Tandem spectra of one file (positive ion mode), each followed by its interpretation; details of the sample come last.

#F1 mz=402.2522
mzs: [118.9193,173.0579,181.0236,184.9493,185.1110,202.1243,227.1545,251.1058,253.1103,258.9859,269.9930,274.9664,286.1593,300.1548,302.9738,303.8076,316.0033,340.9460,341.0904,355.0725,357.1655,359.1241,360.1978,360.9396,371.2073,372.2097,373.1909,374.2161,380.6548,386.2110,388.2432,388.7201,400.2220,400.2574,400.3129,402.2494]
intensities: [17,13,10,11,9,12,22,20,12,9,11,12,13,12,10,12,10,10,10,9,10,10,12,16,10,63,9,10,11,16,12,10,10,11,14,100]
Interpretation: Losses from the precursor: CH5N to 371.2073. Eluted at 7.4 min.

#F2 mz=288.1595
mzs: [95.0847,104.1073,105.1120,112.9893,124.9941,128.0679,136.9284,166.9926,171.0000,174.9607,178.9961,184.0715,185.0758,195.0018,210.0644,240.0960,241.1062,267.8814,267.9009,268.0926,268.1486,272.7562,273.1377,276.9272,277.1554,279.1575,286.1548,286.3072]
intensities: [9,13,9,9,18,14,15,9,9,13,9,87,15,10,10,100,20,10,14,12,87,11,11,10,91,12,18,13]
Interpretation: By mass alone: 105.1120 C3H13N4+, 104.1073 C5H14NO+, 95.0847 C7H11+. Eluted at 8.3 min.

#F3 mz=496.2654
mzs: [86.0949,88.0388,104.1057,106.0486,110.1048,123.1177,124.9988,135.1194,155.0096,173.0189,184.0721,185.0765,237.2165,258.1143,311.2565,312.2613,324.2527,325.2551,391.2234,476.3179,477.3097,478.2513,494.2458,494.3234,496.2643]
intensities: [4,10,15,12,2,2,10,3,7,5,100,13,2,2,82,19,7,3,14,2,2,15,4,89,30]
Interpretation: A weak lead: LPS 16:1, C22H42NO9P, [M+H]+. Eluted at 7.9 min.
Peaks: 86.0949 C5H12N+; 88.0388 C3H6NO2+; 104.1057 C5H14NO+; 106.0486 C3H8NO3+; 124.9988 C2H6O4P+; 155.0096 C3H8O5P+; 173.0189 C3H10O6P+; 184.0721 C5H15NO4P+; 311.2565 C19H35O3+; 324.2527 C19H34NO3+; 391.2234 C19H36O6P+; 478.2513 C22H41NO8P+ loss of H2O; 496.2643 C22H43NO9P+ precursor

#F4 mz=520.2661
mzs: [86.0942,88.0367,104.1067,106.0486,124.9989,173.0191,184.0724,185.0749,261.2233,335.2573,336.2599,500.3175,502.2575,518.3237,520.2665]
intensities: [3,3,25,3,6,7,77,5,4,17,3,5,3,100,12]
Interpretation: The ion is C24H43NO9P+. Class: Glycerophospholipids. Eluted at 7.9 min.
Peaks: 104.1067 C5H14NO+; 124.9989 C2H6O4P+; 173.0191 C3H10O6P+; 184.0724 C5H15NO4P+; 335.2573 C21H35O3+; 520.2665 C24H43NO9P+ precursor

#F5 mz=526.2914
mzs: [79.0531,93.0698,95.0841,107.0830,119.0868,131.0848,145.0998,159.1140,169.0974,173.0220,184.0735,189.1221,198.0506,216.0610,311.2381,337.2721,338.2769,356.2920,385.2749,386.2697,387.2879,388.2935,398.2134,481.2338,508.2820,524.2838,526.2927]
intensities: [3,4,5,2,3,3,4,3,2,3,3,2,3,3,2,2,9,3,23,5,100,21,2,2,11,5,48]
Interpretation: Likely the lipid LPE 22:6 (C27H44NO7P, [M+H]+). Eluted at 8.3 min.
Peaks: 95.0841 C7H11+; 387.2879 C25H39O3+; 508.2820 C27H43NO6P+ loss of H2O; 526.2927 C27H45NO7P+ precursor

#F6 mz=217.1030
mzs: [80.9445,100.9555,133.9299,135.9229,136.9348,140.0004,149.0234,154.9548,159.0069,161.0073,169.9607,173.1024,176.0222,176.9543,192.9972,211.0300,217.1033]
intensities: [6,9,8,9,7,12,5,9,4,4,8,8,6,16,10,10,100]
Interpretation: Reads as inorganic or metal-containing ion. A better scan would help confirm this. Eluted at 9.0 min.

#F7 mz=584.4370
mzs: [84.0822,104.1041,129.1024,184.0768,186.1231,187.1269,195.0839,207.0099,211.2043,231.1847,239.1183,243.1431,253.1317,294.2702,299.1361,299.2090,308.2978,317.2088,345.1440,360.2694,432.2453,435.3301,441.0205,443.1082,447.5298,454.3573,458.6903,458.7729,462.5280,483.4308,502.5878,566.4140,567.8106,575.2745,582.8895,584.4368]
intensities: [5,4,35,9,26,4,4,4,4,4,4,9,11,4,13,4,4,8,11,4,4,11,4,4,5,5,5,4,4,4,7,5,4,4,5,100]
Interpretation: The ion is C30H58N5O6+. A better scan would help confirm this. Eluted at 7.6 min.

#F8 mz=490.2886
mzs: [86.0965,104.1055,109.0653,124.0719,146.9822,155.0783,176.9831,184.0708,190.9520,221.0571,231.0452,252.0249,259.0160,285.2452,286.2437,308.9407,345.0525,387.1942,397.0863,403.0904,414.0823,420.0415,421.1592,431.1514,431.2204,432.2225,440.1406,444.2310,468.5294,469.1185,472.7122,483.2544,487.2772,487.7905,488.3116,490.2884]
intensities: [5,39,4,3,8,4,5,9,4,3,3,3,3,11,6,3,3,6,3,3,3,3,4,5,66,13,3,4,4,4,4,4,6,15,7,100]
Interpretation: The ion is C22H46NNaO7P+. Eluted at 7.7 min.

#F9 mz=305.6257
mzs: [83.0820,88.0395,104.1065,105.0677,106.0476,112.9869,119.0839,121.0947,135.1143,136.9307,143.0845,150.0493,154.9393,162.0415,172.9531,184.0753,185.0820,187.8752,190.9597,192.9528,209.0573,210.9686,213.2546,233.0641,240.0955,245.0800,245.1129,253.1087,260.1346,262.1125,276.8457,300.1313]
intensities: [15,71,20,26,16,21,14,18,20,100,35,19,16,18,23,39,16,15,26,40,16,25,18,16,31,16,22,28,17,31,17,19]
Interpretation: By mass alone: 104.1065 C5H14NO+, 88.0395 C3H6NO2+. Possible markers: 104.1065 (choline). Eluted at 8.4 min.

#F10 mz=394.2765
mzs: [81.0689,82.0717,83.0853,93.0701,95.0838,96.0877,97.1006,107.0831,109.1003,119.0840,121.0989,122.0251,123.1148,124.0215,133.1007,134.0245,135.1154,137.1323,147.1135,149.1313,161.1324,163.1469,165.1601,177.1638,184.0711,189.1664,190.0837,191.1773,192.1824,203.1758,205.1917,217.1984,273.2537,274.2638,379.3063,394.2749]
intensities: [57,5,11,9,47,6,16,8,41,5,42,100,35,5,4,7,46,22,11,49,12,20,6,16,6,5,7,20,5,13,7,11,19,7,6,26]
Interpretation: The ion is C23H40NO2S+. Eluted at 8.5 min.

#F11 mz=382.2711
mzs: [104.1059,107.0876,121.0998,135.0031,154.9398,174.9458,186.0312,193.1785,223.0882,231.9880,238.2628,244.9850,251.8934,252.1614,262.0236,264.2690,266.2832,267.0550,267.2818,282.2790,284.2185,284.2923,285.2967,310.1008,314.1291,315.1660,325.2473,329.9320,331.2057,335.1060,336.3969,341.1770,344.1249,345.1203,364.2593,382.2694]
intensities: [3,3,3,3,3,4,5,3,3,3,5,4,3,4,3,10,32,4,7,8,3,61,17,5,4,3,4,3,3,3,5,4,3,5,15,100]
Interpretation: A weak lead: SPBP 18:0;O2, C18H40NO5P, [M+H]+. Eluted at 7.8 min.
Peaks: 104.1059 C5H14NO+; 121.0998 C9H13+; 282.2790 C18H36NO+ loss of H5O4P; 284.2923 C18H38NO+ loss of H3PO4; 325.2473 C16H38O4P+ loss of C2H3NO; 364.2593 C18H39NO4P+ loss of H2O; 382.2694 C18H41NO5P+ precursor

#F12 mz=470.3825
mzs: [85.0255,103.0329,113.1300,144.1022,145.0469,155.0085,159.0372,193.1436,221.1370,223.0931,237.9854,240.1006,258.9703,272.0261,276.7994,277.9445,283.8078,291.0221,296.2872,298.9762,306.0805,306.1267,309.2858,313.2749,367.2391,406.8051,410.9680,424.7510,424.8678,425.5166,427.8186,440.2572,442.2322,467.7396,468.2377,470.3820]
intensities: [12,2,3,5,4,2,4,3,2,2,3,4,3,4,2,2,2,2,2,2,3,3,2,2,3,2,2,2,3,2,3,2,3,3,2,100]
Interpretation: Tentative composition C27H52NO5+. Eluted at 8.9 min.

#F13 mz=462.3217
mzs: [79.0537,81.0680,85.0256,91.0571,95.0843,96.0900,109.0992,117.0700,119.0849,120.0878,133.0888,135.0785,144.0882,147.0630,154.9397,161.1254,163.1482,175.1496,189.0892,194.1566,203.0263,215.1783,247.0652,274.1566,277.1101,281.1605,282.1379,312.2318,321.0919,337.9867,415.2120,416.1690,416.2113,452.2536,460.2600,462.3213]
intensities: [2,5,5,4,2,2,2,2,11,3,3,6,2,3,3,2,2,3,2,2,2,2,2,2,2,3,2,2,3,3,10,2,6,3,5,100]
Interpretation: Tentative composition C27H44NO5+. A better scan would help confirm this. Eluted at 7.5 min.

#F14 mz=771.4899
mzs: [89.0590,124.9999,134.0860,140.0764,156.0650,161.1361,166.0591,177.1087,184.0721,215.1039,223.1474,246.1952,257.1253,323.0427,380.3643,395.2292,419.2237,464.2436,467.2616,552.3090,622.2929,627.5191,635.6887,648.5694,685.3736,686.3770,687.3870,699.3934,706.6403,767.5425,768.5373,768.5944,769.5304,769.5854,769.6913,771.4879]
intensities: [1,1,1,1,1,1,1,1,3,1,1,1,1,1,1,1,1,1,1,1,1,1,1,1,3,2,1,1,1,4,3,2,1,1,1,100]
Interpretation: Tentative composition C40H72N2O10P+. Eluted at 9.1 min.

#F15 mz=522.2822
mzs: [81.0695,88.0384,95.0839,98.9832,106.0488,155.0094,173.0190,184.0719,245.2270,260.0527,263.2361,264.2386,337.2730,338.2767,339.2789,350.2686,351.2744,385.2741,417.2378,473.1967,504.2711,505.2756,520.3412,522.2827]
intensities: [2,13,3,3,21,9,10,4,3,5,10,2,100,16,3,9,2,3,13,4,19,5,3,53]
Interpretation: Likely the lipid LPS 18:2 (C24H44NO9P, [M+H]+). Eluted at 8.1 min.
Peaks: 88.0384 C3H6NO2+; 106.0488 C3H8NO3+; 155.0094 C3H8O5P+; 173.0190 C3H10O6P+; 263.2361 C18H31O+; 337.2730 C21H37O3+; 350.2686 C21H36NO3+; 417.2378 C21H38O6P+; 504.2711 C24H43NO8P+ loss of H2O; 522.2827 C24H45NO9P+ precursor

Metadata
Species: Mus musculus
Instrument: maXis
Dataset: CalTech murine model autism study
